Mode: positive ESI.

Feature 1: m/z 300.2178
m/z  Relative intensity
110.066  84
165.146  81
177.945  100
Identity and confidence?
The ion is C16H30NO4+. A better scan would help confirm this. RT = 10.5 min

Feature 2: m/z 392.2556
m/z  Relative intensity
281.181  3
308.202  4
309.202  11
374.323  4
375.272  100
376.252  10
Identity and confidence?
The ion is C21H34N3O4+. A better scan would help confirm this. Much of the strong signal is not assigned to this ion. RT = 10.5 min

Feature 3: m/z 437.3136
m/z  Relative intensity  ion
149.060  3
210.186  5  C13H24NO+
227.213  3
308.197  87  C16H26N3O3+
374.244  55  C21H32N3O3+ loss of C2H9NO
392.255  100  C21H34N3O4+ loss of C2H7N
Which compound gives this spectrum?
Best ion formula, uncertain: C23H41N4O4+. RT = 10.7 min

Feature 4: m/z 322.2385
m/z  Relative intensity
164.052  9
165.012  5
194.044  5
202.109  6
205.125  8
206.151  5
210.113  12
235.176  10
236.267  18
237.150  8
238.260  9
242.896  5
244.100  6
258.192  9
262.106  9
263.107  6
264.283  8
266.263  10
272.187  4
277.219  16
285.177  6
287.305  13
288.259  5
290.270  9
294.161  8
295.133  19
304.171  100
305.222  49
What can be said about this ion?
Best ion formula, uncertain: C19H32NO3+. Much of the strong signal is not assigned to this ion. RT = 10.8 min

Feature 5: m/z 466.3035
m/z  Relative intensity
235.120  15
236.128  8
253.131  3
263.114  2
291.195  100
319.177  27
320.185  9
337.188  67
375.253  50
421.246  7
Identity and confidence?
No confident match or formula. RT = 10.8 min

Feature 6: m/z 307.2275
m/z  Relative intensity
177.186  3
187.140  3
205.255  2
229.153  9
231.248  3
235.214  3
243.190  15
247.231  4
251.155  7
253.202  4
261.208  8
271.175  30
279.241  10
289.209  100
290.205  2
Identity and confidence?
The ion is C19H31O3+. A better scan would help confirm this. Much of the strong signal is not assigned to this ion. RT = 10.9 min

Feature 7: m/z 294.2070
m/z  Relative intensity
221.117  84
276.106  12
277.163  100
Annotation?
Best ion formula, uncertain: C17H28NO3+. Much of the strong signal is not assigned to this ion. RT = 11.1 min

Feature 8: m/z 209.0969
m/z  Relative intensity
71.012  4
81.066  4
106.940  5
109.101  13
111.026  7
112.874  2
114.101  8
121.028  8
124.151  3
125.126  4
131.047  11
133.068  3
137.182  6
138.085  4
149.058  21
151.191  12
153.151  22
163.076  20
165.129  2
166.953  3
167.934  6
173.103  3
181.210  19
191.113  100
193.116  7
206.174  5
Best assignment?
The ion is C15H13O+. A better scan would help confirm this. Much of the strong signal is not assigned to this ion. RT = 11.2 min

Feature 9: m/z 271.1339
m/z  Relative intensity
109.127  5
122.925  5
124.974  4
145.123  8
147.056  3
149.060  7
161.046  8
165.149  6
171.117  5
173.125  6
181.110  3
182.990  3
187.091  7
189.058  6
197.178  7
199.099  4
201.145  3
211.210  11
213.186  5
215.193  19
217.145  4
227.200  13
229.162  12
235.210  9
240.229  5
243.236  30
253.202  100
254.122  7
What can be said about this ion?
The ion is C17H19O3+. A better scan would help confirm this. Much of the strong signal is not assigned to this ion. RT = 11.2 min

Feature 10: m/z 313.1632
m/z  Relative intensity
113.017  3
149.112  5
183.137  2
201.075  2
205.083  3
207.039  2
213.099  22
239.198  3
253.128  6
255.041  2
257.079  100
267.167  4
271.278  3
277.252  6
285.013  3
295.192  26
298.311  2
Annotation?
Best ion formula, uncertain: C14H26NaO6+. A better scan would help confirm this. Much of the strong signal is not assigned to this ion. RT = 11.2 min

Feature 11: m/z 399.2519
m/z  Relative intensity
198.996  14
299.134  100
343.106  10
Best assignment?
The ion is C18H40O7P+. A better scan would help confirm this. Much of the strong signal is not assigned to this ion. RT = 11.3 min

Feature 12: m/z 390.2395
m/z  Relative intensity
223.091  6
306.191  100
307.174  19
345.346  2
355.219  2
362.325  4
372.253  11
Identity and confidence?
The ion is C21H32N3O4+. A better scan would help confirm this. RT = 11.4 min

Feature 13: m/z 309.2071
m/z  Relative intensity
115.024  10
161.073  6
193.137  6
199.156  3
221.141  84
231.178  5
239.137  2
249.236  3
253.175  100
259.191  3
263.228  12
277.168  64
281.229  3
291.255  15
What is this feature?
The ion is C18H29O4+. A better scan would help confirm this. Much of the strong signal is not assigned to this ion. RT = 11.4 min

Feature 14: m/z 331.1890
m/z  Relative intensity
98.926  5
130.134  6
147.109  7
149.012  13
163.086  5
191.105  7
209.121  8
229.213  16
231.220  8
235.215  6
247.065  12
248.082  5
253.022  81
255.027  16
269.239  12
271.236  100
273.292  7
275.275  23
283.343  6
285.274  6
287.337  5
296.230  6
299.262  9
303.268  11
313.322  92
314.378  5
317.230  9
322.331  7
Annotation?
Best ion formula, uncertain: C18H28NaO4+. A better scan would help confirm this. Much of the strong signal is not assigned to this ion. RT = 11.5 min

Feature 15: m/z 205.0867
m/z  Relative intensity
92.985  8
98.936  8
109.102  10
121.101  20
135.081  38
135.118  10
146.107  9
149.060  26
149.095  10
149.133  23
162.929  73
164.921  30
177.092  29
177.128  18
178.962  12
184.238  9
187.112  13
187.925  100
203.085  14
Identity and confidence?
Best ion formula, uncertain: C12H13O3+. This spectrum alone may not be enough to confirm it. RT = 11.6 min

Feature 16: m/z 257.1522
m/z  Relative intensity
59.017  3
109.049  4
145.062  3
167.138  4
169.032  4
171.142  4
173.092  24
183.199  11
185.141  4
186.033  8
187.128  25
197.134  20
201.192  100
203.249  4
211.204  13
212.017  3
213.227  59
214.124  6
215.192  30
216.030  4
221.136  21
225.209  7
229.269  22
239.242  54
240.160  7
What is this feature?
The ion is C15H22NaO2+. This ion alone may not settle the call. Much of the strong signal is not assigned to this ion. RT = 11.7 min

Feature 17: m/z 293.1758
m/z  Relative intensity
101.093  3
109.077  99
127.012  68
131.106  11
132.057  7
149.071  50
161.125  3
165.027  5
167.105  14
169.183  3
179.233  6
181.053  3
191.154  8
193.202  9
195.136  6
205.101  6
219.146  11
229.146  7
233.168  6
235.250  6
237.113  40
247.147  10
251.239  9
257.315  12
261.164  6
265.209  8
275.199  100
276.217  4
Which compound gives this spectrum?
The ion is C17H25O4+. A better scan would help confirm this. Much of the strong signal is not assigned to this ion. RT = 11.9 min

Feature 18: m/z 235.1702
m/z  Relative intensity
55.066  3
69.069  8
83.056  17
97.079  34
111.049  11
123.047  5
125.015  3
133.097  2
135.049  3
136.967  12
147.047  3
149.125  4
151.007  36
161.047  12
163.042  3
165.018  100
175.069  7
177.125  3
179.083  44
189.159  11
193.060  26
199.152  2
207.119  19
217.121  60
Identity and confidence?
The ion is C15H23O2+. A better scan would help confirm this. Much of the strong signal is not assigned to this ion. RT = 12.0 min

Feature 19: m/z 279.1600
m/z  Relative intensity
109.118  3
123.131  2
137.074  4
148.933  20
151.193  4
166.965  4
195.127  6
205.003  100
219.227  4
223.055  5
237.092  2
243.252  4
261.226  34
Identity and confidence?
The ion is C16H23O4+. A better scan would help confirm this. Much of the strong signal is not assigned to this ion. RT = 12.1 min

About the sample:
Source: Homo sapiens
MS platform: LTQ Orbitrap Velos
Time: 12 h
Method: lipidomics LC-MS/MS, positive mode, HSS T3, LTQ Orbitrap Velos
Material: primary lung fibroblasts
Treatment: mock infection (no virus)
Title: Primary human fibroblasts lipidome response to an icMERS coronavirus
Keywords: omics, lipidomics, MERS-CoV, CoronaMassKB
